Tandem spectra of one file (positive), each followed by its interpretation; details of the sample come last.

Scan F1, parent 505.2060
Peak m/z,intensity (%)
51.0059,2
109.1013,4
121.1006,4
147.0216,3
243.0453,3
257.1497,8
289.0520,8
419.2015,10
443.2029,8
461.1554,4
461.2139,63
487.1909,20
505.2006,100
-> Low-mass fragments fit 121.1006 C9H13+, 109.1013 C8H13+. Retention 5.7 min.

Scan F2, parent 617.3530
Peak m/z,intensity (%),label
57.9931,3,
190.8679,3,
207.0656,5,C11H11O4+
241.1276,3,C9H21O7+
249.1838,4,C14H26NaO2+
289.0539,8,C9H14NaO9+
351.2875,7,C20H40NaO3+
368.3227,3,
369.2985,11,
531.3542,4,C28H51O9+ (CH3NaO3 lost)
555.3495,8,C28H52NaO9+ (CH2O3 lost)
573.3599,40,C28H54NaO10+ (CO2 lost)
599.3401,14,C29H52NaO11+ (H2O lost)
617.3517,100,C29H54NaO12+ precursor
-> Ion C29H54NaO12+, likely [M+Na]+ of C29H54O12; structure open. Retention 5.9 min.

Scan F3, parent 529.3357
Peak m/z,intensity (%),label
82.8886,2,
167.1042,1,C8H16NaO2+
187.8554,1,
203.0523,15,C6H12NaO6+
336.7001,1,
336.7693,2,
349.2714,20,C20H38NaO3+
349.3106,2,C23H41O2+
529.3356,100,C26H50NaO9+ precursor
-> Ion formula probably C26H50NaO9+. Retention 5.9 min.

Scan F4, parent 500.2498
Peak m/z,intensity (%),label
105.0701,2,
117.0703,5,C9H9+
119.0856,2,
131.0855,14,C10H11+
143.0857,12,C11H11+
145.1011,3,
157.1009,5,C12H13+
161.0961,6,C11H13O+
163.0387,10,C9H7O3+
164.0419,5,
187.1479,12,C14H19+
199.1481,100,C15H19+
213.1637,3,
307.1685,2,
320.0848,2,
-> Ion C24H38NO10+, likely [M+NH4]+ of C24H34O10; structure open. Class: Prenol lipids. A better scan would help confirm this. Retention 5.7 min.

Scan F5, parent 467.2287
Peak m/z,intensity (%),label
85.0290,23,C4H5O2+
86.0593,7,
99.0445,8,C5H7O2+
105.0183,11,C3H5O4+
109.0289,16,C6H5O2+
109.1017,7,C8H13+
121.1015,8,C9H13+
127.0391,44,C6H7O3+
145.0497,14,C6H9O4+
145.1013,9,C11H13+
159.0285,13,C6H7O5+
159.1170,38,C12H15+
161.1321,30,C12H17+
173.1323,8,C13H17+
201.1638,100,C15H21+
203.1796,19,C15H23+
219.1744,26,C15H23O+
231.0476,8,
336.7322,7,
336.7673,7,
360.3533,7,
467.2260,17,C24H35O9+ precursor
-> Ion formula probably C24H35O9+. A better scan would help confirm this. Retention 5.9 min.

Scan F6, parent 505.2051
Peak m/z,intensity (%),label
82.8910,3,
95.0860,6,C7H11+
105.0700,4,C8H9+
109.1019,5,C8H13+
135.1174,4,C10H15+
165.0912,5,C10H13O2+
257.1492,6,
275.2027,4,
289.0540,10,C9H14NaO9+
369.2440,5,
419.2003,5,
443.2029,39,C23H32NaO7+ (CH2O3 lost)
461.2135,41,C23H34NaO8+ (CO2 lost)
479.1164,4,
487.1932,100,C24H32NaO9+ (H2O lost)
505.2027,85,C24H34NaO10+ precursor
-> Ion C24H34NaO10+, likely [M+Na]+ of C24H34O10; structure open. Retention 5.9 min.

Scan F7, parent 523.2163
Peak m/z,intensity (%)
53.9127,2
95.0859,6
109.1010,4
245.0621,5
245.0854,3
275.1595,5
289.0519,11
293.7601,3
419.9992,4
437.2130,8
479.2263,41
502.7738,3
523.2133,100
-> Mass differences fit CO2 to 479.2263. Low-mass fragments fit 109.1010 C8H13+, 95.0859 C7H11+. Retention 5.7 min.

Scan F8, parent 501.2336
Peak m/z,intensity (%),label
69.0343,7,C4H5O+
71.0500,13,C4H7O+
85.0290,31,C4H5O2+
87.0085,8,C3H3O3+
97.0290,6,C5H5O2+
105.0185,42,C3H5O4+
109.0291,8,C6H5O2+
121.0651,5,C8H9O+
127.0391,36,C6H7O3+
127.1118,100,C8H15O+
135.0801,14,C9H11O+
145.0282,5,C9H5O2+
145.0501,13,C6H9O4+
161.0959,34,C11H13O+
163.0392,8,C9H7O3+
177.0545,69,C10H9O3+
207.0662,4,C11H11O4+
217.1586,69,C15H21O+
231.0508,8,C9H11O7+
235.1691,41,C15H23O2+
321.0951,5,
325.1790,7,C21H25O3+
-> Ion formula probably C24H37O11+. Retention 5.6 min.

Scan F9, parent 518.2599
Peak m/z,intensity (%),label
85.0288,16,C4H5O2+
105.0183,8,C3H5O4+
109.1015,11,C8H13+
119.0857,11,C9H11+
127.0388,13,C6H7O3+
127.1118,26,C8H15O+
133.1012,7,C10H13+
135.0805,100,C9H11O+
145.0494,7,C6H9O4+
157.1012,9,C12H13+
157.2013,6,
159.1162,8,C12H15+
161.0963,68,C11H13O+
163.0390,60,C9H7O3+
164.0426,36,
175.1117,8,C12H15O+
179.1071,13,C11H15O2+
189.1637,15,C14H21+
199.1480,19,C15H19+
217.1588,80,C15H21O+
235.1688,25,C15H23O2+
386.8909,7,
-> Ion formula probably C24H40NO11+. Retention 5.7 min.

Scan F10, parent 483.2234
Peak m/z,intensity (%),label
69.0342,22,C4H5O+
71.0499,21,C4H7O+
81.0340,9,C5H5O+
85.0290,8,C4H5O2+
97.0289,7,C5H5O2+
99.0444,15,C5H7O2+
109.0290,7,C6H5O2+
109.1015,6,C8H13+
121.0645,5,C8H9O+
121.1013,5,C9H13+
127.0391,20,C6H7O3+
127.1118,100,C8H15O+
135.0806,23,C9H11O+
161.0962,66,C11H13O+
175.1120,11,C12H15O+
217.1588,69,C15H21O+
231.0503,13,C9H11O7+
235.1684,31,C15H23O2+
336.6999,8,
391.3528,5,
441.7998,5,
483.2278,9,C24H35O10+ precursor
-> Ion C24H35O10+, likely [M+H]+ of C24H34O10; structure open. Class: Prenol lipids. Retention 5.7 min.

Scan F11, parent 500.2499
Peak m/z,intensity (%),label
54.0379,3,
85.0291,5,C4H5O2+
131.0856,22,C10H11+
143.0858,8,C11H11+
145.0498,4,
145.1018,5,C11H13+
146.9252,4,
157.1010,8,C12H13+
161.0961,9,C11H13O+
163.0391,42,C9H7O3+
164.0421,21,
187.1478,16,C14H19+
199.1483,100,C15H19+
217.1581,10,C15H21O+
319.0818,7,
320.0843,8,
-> Ion formula probably C24H38NO10+. This ion alone may not settle the call. Retention 5.7 min.

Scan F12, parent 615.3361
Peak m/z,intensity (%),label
245.0629,11,C8H14NaO7+
289.0528,100,C9H14NaO9+
336.7573,3,
349.2718,11,C20H38NaO3+
367.2812,17,C20H40NaO4+
405.0750,2,
529.3318,2,
571.3453,10,C28H52NaO10+ (CO2 lost)
615.3353,66,C29H52NaO12+ precursor
-> Ion C29H52NaO12+, likely [M+Na]+ of C29H52O12; structure open. Retention 6.0 min.

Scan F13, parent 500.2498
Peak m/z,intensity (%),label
117.0701,3,
131.0856,19,C10H11+
143.0855,7,C11H11+
157.1010,5,C12H13+
161.0960,7,C11H13O+
163.0388,6,C9H7O3+
164.0425,3,
187.1481,16,C14H19+
199.1481,100,C15H19+
213.1637,3,
217.1587,5,C15H21O+
307.1690,2,
-> Ion C24H38NO10+, likely [M+NH4]+ of C24H34O10; structure open. Class: Prenol lipids. A better scan would help confirm this. Retention 5.7 min.

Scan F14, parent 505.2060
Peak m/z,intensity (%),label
52.0104,2,
61.8963,2,
81.0706,3,C6H9+
121.9893,2,
147.1171,2,
165.0904,4,C10H13O2+
203.1791,3,C15H23+
227.0516,3,C8H12NaO6+
257.1503,6,C15H22NaO2+
287.0380,2,
289.0516,4,
318.0793,2,
327.0919,2,
344.1231,2,
354.1485,2,
401.1896,4,
419.2007,8,
443.2041,27,C23H32NaO7+ (CH2O3 lost)
461.2150,43,C23H34NaO8+ (CO2 lost)
487.1939,67,C24H32NaO9+ (H2O lost)
505.2027,100,C24H34NaO10+ precursor
-> Ion C24H34NaO10+, likely [M+Na]+ of C24H34O10; structure open. Retention 5.9 min.

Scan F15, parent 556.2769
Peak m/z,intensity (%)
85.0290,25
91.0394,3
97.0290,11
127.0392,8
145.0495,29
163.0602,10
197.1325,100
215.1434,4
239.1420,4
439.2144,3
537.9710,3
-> Low-mass fragments fit 127.0392 C6H7O3+, 97.0290 C5H5O2+, 85.0290 C4H5O2+. Retention 5.6 min.

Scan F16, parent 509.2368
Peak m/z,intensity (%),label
75.0347,2,
85.0387,2,
99.8520,2,
127.9947,2,
156.0890,2,
289.0488,2,
360.6638,2,
364.9733,2,
423.2350,3,C21H36NaO7+ (C3H2O3 lost)
447.2369,3,C23H36NaO7+ (CH2O3 lost)
465.2464,30,C23H38NaO8+ (CO2 lost)
491.2223,11,
509.2346,100,C24H38NaO10+ precursor
-> Ion C24H38NaO10+, likely [M+Na]+ of C24H38O10; structure open. A better scan would help confirm this. Retention 5.8 min.

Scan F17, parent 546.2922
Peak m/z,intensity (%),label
71.0497,6,C4H7O+
82.8938,7,
85.0290,6,C4H5O2+
107.9135,6,
111.0199,5,
115.0392,9,C5H7O3+
128.9685,6,
135.0801,6,C9H11O+
146.8544,5,
161.0961,9,C11H13O+
182.7958,6,
199.1479,17,C15H19+
208.0682,6,
217.1375,9,
217.1586,100,C15H21O+
235.1695,8,C15H23O2+
304.3037,5,
336.6969,7,
336.7783,6,
402.1957,6,C15H32NO11+
484.3325,9,
491.7336,7,
-> Ion C26H44NO11+, likely [M+NH4]+ of C26H40O11; structure open. Retention 5.6 min.
Possible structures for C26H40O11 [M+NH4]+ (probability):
  tinosinenside, CC1=CC(=O)C2C3C(C(C)(C)OC4OC(COC5OCC(O)(CO)C5O)C(O)C(O)C4O)CCC2(C)C13 (12%)
  CC(C=CC1C(C)=CC(=O)CC1(C)C)=CCOC1OC(COC2OCC(O)(CO)C2O)C(O)C(O)C1O (7%)
  none of these (81%)

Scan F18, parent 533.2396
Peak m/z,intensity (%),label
81.0343,5,C5H5O+
85.0290,23,C4H5O2+
93.0706,4,
97.0288,9,C5H5O2+
99.0449,6,C5H7O2+
105.0185,10,C3H5O4+
109.0287,15,C6H5O2+
109.1017,4,
121.1014,6,C9H13+
127.0391,40,C6H7O3+
145.0496,14,C6H9O4+
149.0961,18,C10H13O+
159.0287,17,C6H7O5+
173.0965,11,C12H13O+
191.1080,4,
207.0655,4,C11H11O4+
209.1334,6,C16H17+
231.0511,9,C9H11O7+
239.1795,4,C18H23+
249.1631,10,C19H21+
267.1743,100,C19H23O+
285.1850,61,C19H25O2+
-> Ion C28H37O10+, likely [M+H]+ of C28H36O10; structure open. Class: Steroids and steroid derivatives. Retention 5.7 min.

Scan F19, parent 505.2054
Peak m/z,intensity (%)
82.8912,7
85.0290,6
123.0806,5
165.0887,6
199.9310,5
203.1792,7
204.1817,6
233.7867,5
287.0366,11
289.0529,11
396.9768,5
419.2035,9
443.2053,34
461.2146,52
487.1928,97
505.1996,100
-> Formula candidates: C24H34NaO10+, score 0.52. The first would be C24H34O10 as [M+Na]+. If C24H34NaO10+: main product ions: 487.1928 C24H32NaO9+, 461.2146 C23H34NaO8+, 443.2053 C23H32NaO7+, 419.2035 C21H32NaO7+, 289.0529 C9H14NaO9+, 287.0366 C9H12NaO9+, 203.1792 C15H23+, 165.0887 C8H14NaO2+, 123.0806 C8H11O+, 85.0290 C4H5O2+. Mass differences fit CO2 to 461.2146. Retention 5.8 min.

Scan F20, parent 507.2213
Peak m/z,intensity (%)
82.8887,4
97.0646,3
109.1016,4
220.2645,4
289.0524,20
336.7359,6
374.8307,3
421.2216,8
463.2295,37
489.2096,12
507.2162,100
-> Formula candidates: C24H36NaO10+, score 0.61. The first would be C24H36O10 as [M+Na]+. If C24H36NaO10+: fragments: 489.2096 C24H34NaO9+, 463.2295 C23H36NaO8+, 289.0524 C9H14NaO9+, 109.1016 C8H13+, 97.0646 C6H9O+. Mass differences fit H2O to 489.2096, C3H2O3 to 421.2216. Retention 5.9 min.

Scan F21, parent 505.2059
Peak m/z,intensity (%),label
82.0340,5,
85.0655,5,C5H9O+
95.0863,5,C7H11+
123.0810,5,C8H11O+
198.7875,5,
204.1837,6,
257.1518,7,C15H22NaO2+
336.6686,8,
336.7039,7,
369.2099,5,
419.2057,10,
443.2051,19,C23H32NaO7+ (CH2O3 lost)
461.2146,42,C23H34NaO8+ (CO2 lost)
487.1931,55,C24H32NaO9+ (H2O lost)
487.2608,8,
505.2018,100,C24H34NaO10+ precursor
-> Ion C24H34NaO10+, likely [M+Na]+ of C24H34O10; structure open. Retention 6.0 min.

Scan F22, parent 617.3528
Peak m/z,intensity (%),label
121.1366,4,
207.0649,7,C11H11O4+
220.8032,6,
249.1846,7,C16H25O2+
327.9323,5,
346.3638,5,
369.3009,8,C22H41O4+
555.3442,7,
573.3605,40,C28H54NaO10+ (CO2 lost)
575.4867,6,
599.3414,12,C29H52NaO11+ (H2O lost)
617.3528,100,C29H54NaO12+ precursor
-> Ion C29H54NaO12+, likely [M+Na]+ of C29H54O12; structure open. Retention 5.9 min.

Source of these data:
Organism or sample type: Dischidia
Instrument: Orbitrap Fusion
Setting: botanical garden, adult live plants
Material: leaf
Dataset: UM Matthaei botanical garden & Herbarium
Keywords: Plant peptides
Accession: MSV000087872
